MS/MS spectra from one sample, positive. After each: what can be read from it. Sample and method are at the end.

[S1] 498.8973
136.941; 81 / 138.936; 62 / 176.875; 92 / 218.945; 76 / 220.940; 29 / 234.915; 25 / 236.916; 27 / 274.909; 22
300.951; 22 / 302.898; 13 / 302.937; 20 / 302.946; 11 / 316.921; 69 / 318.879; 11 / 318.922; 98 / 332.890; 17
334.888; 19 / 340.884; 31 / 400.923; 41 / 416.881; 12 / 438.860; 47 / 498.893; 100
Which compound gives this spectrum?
Likely inorganic or metal-containing ion. Confidence 0.80. Retention time: 28 s.

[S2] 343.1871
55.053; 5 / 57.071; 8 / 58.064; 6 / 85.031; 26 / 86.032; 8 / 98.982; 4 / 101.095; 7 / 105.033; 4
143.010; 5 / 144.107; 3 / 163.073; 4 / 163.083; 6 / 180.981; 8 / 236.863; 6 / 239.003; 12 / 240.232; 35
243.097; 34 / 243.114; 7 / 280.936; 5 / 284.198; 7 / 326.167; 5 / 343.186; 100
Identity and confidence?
No confident formula. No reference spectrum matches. Retention time: 38 s.

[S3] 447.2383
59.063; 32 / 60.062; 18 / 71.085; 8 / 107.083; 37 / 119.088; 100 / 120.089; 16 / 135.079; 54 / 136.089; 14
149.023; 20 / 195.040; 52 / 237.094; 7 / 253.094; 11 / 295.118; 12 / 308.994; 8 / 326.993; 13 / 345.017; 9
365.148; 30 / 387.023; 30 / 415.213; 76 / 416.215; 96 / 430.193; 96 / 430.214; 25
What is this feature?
Precursor loses NH3 to 430.214, CH4O to 415.213. Low-mass fragments fit 71.085 C5H11+. No confident formula. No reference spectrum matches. Retention time: 39 s.

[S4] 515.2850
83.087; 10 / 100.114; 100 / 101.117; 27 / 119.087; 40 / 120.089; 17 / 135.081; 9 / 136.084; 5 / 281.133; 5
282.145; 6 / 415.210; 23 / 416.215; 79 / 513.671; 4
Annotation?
Low-mass fragments fit 135.081 C9H11O+, 119.087 C9H11+. No confident formula. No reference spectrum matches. Retention time: 43 s.

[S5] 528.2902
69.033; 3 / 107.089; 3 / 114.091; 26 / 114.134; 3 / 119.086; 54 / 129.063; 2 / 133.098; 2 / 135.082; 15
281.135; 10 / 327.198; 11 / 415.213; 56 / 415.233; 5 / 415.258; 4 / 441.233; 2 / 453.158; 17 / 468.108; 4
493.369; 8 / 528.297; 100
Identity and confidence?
Low-mass fragments fit 135.082 C9H11O+, 119.086 C9H11+. No confident formula. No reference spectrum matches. Retention time: 44 s.

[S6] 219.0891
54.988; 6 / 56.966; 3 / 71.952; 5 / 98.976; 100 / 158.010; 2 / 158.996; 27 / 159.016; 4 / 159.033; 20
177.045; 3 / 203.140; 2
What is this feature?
Likely metal adduct ion. Confidence 0.71. Retention time: 71 s.

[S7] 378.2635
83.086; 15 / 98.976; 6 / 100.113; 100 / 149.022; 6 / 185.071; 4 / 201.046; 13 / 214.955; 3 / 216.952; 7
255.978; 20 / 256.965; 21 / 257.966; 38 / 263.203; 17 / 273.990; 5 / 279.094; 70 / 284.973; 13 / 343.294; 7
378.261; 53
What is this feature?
Ion formula probably C22H36NO4+. The call may need more than this one scan. Retention time: 77 s.

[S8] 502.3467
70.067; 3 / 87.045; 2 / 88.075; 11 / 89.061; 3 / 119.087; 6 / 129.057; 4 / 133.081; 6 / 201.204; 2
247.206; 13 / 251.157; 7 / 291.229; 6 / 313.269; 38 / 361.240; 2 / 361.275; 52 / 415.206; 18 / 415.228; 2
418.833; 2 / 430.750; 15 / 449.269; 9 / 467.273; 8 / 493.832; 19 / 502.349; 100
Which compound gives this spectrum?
Low-mass fragments fit 119.087 C9H11+, 88.075 C4H10NO+. No confident formula. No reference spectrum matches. Retention time: 78 s.

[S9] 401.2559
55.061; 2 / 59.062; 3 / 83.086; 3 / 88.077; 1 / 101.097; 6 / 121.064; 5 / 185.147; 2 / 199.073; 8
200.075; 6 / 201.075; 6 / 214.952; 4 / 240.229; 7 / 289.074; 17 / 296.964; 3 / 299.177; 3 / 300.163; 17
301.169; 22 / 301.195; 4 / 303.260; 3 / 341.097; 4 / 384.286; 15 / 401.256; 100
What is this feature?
Low-mass fragments fit 101.097 C6H13O+, 83.086 C6H11+. No confident formula. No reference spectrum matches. Retention time: 79 s.

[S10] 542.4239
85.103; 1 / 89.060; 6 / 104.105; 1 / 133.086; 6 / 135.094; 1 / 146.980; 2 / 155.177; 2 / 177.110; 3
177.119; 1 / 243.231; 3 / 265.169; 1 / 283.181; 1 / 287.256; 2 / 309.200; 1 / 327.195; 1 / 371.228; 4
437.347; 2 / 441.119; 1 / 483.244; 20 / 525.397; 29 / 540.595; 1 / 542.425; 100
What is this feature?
[M+NH4]+ of C27H56O9; a weak lead is CCCCCCCCCCCOCCOCCOCCOCCOCCOCCOCCOCCO or something close to it. Confidence 0.56. Retention time: 90 s.
Annotated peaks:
- m/z 89.060 C4H9O2+
- m/z 133.086 C6H13O3+
- m/z 243.231 C15H31O2+
- m/z 371.228 C16H35O9+ (C11H25N lost)
- m/z 437.347 C23H49O7+ (C4H11NO2 lost)
- m/z 525.397 C27H57O9+ (NH3 lost)
- m/z 542.425 precursor
Ranked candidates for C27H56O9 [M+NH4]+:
- CCCCCCCCCCCOCCOCCOCCOCCOCCOCCOCCOCCO (56%)
- other (44%)

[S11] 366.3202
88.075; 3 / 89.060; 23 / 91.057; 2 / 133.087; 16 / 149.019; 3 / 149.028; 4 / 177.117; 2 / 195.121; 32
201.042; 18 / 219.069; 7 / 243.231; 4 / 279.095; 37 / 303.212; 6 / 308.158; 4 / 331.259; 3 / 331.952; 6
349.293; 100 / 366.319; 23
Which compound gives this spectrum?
Low-mass fragments fit 133.087 C6H13O3+, 89.060 C4H9O2+. No confident formula. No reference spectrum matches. Retention time: 99 s.

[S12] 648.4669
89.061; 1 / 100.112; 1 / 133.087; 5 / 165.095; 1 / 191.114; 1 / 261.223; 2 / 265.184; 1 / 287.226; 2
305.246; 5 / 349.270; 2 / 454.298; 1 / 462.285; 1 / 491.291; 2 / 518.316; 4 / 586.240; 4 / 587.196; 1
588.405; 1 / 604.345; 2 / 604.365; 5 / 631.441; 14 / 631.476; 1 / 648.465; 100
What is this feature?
Ion formula probably C34H66NO10+. A better scan would help confirm this. Retention time: 104 s.

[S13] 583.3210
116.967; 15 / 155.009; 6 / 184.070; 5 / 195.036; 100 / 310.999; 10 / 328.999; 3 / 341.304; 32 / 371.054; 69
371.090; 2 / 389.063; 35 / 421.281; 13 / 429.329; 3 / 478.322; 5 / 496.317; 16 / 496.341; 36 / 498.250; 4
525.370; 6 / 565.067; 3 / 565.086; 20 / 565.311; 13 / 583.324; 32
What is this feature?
Ion formula C27H52O11P+; adduct and structure open. Another ion of the same compound would help confirm this. Retention time: 106 s.

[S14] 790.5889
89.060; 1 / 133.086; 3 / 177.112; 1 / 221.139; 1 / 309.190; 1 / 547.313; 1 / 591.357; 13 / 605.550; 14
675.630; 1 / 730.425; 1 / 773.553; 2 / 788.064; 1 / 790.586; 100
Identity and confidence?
Ion formula probably C39H84NO14+. Confidence 0.62. Retention time: 114 s.
Annotated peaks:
- m/z 89.060 C4H9O2+
- m/z 133.086 C6H13O3+
- m/z 177.112 C8H17O4+
- m/z 221.139 C10H21O5+
- m/z 309.190 C14H29O7+
- m/z 591.357 C26H55O14+ (C13H29N lost)
- m/z 790.586 precursor

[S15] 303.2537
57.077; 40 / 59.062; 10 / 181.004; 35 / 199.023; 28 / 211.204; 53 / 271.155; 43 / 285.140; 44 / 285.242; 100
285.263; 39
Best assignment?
Ion formula probably C17H35O4+. A better scan would help confirm this. Retention time: 120 s.

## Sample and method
Sample origin: Mus musculus
Study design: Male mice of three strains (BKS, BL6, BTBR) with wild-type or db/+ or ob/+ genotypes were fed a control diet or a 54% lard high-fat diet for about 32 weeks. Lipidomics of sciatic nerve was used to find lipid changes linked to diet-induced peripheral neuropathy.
Sample: genotype: wild type; time: 36 weeks of age; method: QTOF positive mode; material: sciatic nerve; strain: BKS (C57BLKS/J); treatment: control diet
Data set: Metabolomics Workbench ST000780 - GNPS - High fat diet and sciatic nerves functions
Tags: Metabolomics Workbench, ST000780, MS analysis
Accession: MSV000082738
